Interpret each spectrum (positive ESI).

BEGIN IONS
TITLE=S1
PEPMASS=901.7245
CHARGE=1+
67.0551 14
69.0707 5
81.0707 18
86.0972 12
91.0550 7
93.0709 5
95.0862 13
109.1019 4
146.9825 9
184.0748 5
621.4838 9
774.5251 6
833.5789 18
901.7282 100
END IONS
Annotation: By mass alone: 109.1019 C8H13+, 95.0862 C7H11+, 93.0709 C7H9+, 91.0550 C7H7+, 86.0972 C5H12N+, 81.0707 C6H9+, 69.0707 C5H9+, 67.0551 C5H7+. Possible markers: 91.0550 (benzyl or tropylium). Formula: undetermined. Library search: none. RT 332 s.

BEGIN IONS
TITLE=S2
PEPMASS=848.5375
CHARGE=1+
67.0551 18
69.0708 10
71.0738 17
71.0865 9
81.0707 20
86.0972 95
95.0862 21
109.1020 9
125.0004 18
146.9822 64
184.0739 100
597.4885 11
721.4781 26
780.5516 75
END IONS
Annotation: By mass alone: 109.1020 C8H13+, 95.0862 C7H11+, 86.0972 C5H12N+, 81.0707 C6H9+, 71.0865 C5H11+, 69.0708 C5H9+, 67.0551 C5H7+. Formula: undetermined. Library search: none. RT 333 s.

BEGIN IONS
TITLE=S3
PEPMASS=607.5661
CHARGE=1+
55.0552 11 C4H7+
57.0708 56 C4H9+
67.0551 23 C5H7+
69.0707 12 C5H9+
71.0864 44 C5H11+
81.0707 28 C6H9+
83.0863 12 C6H11+
85.1019 25 C6H13+
95.0863 33 C7H11+
97.1020 14 C7H13+
109.1018 15 C8H13+
123.1173 6 C9H15+
267.2682 7
607.5679 100 C39H75O4+ (precursor)
END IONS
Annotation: Likely formula C39H76O5 ([M+H-H2O]+, ion C39H75O4+). Likely class: Glycerolipids. Confidence 0.88. RT 338 s.

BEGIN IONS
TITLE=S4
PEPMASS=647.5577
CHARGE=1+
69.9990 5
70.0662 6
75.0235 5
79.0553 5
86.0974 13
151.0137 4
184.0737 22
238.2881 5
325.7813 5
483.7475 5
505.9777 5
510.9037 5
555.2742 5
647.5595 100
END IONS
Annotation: By mass alone: 86.0974 C5H12N+, 79.0553 C6H7+, 70.0662 C4H8N+. Possible markers: 70.0662 (proline immonium). Formula: undetermined. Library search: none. RT 343 s.

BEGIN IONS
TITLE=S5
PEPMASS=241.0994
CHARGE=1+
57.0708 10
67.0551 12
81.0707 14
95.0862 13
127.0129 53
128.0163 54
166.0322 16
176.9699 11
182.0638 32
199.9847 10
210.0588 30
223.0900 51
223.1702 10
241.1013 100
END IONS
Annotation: Neutral losses: H2O to 223.0900, CH5N to 210.0588. By mass alone: 95.0862 C7H11+, 81.0707 C6H9+, 67.0551 C5H7+, 57.0708 C4H9+. Formula: undetermined. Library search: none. RT 350 s.

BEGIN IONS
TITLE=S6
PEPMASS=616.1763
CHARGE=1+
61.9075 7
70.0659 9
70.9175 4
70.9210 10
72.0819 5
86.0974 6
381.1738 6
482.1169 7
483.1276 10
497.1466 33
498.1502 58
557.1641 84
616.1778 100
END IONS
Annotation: By mass alone: 86.0974 C5H12N+, 70.0659 C4H8N+. Formula: undetermined. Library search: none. RT 353 s.

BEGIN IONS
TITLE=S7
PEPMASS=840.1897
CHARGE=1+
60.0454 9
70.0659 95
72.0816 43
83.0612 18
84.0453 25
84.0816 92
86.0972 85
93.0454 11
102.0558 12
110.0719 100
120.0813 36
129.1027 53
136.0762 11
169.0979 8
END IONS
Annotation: By mass alone: 136.0762 C8H10NO+, 129.1027 C6H13N2O+, 120.0813 C8H10N+, 110.0719 C5H8N3+, 102.0558 C4H8NO2+, 93.0454 C5H5N2+, 86.0972 C5H12N+, 84.0816 C5H10N+, 84.0453 C4H6NO+, 83.0612 C4H7N2+, 72.0816 C4H10N+, 70.0659 C4H8N+, 60.0454 C2H6NO+. Possible markers: 120.0813 (phenylalanine immonium), 110.0719 (histidine immonium), 86.0972 (leucine or isoleucine immonium). Formula: undetermined. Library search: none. RT 365 s.

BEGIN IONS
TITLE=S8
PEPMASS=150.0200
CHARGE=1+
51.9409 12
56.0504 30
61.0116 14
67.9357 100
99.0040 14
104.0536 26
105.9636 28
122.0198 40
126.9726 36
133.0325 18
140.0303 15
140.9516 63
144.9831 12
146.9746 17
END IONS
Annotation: Formula: undetermined. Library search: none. RT 379 s.

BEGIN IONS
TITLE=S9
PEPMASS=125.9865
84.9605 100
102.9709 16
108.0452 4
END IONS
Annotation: Reads as calcium adduct ion (CaC3H4NO2+). Confidence 0.65. RT 392 s.

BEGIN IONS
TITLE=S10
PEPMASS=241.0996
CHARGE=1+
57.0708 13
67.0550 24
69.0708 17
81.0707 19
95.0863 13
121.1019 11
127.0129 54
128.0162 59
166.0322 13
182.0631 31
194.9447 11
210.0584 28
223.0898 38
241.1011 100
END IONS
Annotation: Reads as iron adduct ion (FeC10H21N2O+). This scan alone may not settle the call. Confidence 0.88. RT 394 s.

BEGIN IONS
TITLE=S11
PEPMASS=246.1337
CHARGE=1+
55.9354 7
70.9735 6
84.0814 26 C5H10N+ loss of C6H10O5
84.9605 7
113.9641 7
126.0917 5 C7H12NO+ loss of C4H8O4
128.9511 7
156.1022 14 C8H14NO2+ loss of C3H6O3
176.9721 9
204.9280 6
204.9680 7
222.9333 7
228.1239 35 C11H18NO4+ loss of H2O
246.1340 100 C11H20NO5+ (precursor)
END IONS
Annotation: Ion formula probably C11H20NO5+. Confidence 0.68. RT 406 s.

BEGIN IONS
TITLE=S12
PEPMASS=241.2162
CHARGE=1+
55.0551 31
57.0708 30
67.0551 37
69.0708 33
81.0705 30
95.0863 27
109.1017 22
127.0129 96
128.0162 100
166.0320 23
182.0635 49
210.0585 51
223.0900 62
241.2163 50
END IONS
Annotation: Ion formula C15H29O2+; adduct and structure open. RT 410 s.

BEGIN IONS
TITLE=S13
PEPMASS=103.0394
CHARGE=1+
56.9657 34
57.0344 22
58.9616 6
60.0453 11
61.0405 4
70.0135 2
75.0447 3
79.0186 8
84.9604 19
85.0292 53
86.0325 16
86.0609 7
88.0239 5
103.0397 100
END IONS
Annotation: Ion formula probably C4H7O3+. The call may need more than this one scan. RT 419 s.

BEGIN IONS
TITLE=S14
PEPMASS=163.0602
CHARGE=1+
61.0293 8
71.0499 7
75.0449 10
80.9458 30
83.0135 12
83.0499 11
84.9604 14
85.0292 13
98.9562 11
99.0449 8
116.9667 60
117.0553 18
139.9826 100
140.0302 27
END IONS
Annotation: Ion formula probably C6H11O5+. Some main peaks are unassigned, so the spectrum may be mixed. RT 427 s.

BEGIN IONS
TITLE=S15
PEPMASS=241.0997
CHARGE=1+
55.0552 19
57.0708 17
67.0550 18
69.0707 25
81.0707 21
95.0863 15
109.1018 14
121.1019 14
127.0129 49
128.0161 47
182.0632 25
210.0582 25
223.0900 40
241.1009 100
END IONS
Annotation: Neutral losses: H2O to 223.0900, CH5N to 210.0582. By mass alone: 121.1019 C9H13+, 109.1018 C8H13+, 95.0863 C7H11+, 81.0707 C6H9+, 69.0707 C5H9+, 67.0550 C5H7+, 57.0708 C4H9+, 55.0552 C4H7+. Formula: undetermined. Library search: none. RT 429 s.

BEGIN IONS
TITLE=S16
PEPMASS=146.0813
81.0343 56 C5H5O+ loss of CH7NO2
82.0659 38 C5H8N+ loss of CH2O2 + H2O
83.0499 40 C5H7O+ loss of CH5NO2
84.0451 26 C4H6NO+ loss of C2H6O2
86.0608 37 C4H8NO+ loss of C2H4O2
100.0481 79
100.0764 22 C5H10NO+ loss of CH2O2
110.0607 38 C6H8NO+ loss of 2 H2O
111.0447 30 C6H7O2+ loss of H2O + NH3
118.0657 40
118.9679 28
128.0711 60 C6H10NO2+ loss of H2O
129.0551 23 C6H9O3+ loss of NH3
146.0815 100 C6H12NO3+ (precursor)
END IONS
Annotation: Ion formula C6H12NO3+; adduct and structure open. Confidence 1.00. RT 430 s.

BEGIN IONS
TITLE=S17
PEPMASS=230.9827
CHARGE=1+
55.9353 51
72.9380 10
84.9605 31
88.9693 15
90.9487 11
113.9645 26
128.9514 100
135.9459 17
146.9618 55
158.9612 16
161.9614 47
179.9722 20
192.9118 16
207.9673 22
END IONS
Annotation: Reads as inorganic or metal-containing ion. Confidence 0.80. RT 445 s.

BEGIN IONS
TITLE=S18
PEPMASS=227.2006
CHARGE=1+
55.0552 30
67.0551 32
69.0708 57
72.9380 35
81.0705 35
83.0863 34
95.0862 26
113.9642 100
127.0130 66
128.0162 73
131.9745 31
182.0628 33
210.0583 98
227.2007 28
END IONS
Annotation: Ion formula C14H27O2+; adduct and structure open. Some main peaks are unassigned, so the spectrum may be mixed. RT 449 s.

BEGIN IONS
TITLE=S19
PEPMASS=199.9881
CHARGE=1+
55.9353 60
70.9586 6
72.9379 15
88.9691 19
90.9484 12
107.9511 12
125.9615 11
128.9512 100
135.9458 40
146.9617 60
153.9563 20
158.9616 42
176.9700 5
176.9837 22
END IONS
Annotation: Reads as inorganic or metal-containing ion. Confidence 0.80. RT 450 s.

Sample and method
Source: Mus musculus
MS platform: Q Exactive Plus
This injection: extract: methanol-water then dichloromethane-methanol; material: plasma; latitude and longitude as deposited: 35.19 N, 97.44 W; health: healthy; method: C8 reverse phase, positive polarity, ddMS2, Q Exactive Plus; treatment: uninfected control
Project: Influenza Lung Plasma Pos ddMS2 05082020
